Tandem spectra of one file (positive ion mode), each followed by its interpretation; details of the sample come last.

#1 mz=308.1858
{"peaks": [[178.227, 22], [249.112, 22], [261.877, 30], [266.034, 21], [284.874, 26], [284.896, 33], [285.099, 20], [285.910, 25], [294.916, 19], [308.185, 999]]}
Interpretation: Ion formula probably C17H26NO4+. A better scan would help confirm this. Collision energy 10.

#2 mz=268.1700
{"peaks": [[91.055, 379, "C7H7+ (loss of C11H15NO)"], [132.081, 415, "C9H10N+ (loss of C9H12O)"], [142.006, 401], [143.086, 395, "C11H11+ (loss of C7H11NO)"], [170.000, 143], [181.102, 143, "C14H13+ (loss of C4H9NO)"], [188.011, 170], [216.891, 282], [250.159, 999, "C18H20N+ (loss of H2O)"], [252.911, 167]]}
Interpretation: [M+H]+ of C18H21NO; best candidate, uncertain: Azacyclonol, OC(c1ccccc1)(c1ccccc1)C1CCNCC1. Likely class: Benzene and substituted derivatives. (p = 0.62). Collision energy 30.
Ranked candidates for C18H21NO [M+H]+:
- Azacyclonol, OC(c1ccccc1)(c1ccccc1)C1CCNCC1, p=0.62
- Pipradrol, OC(c1ccccc1)(c1ccccc1)C1CCCCN1, p=0.03
- other, p=0.35

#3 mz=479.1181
{"peaks": [[303.086, 999, "C16H15O6+ (loss of C6H8O6)"], [303.154, 42], [353.247, 11], [479.121, 46, "C22H23O12+ precursor"]]}
Interpretation: Ion formula probably C22H23O12+. A better scan would help confirm this. (p = 0.87). Collision energy 15.

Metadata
Source given for the study: Homo sapiens
Dataset: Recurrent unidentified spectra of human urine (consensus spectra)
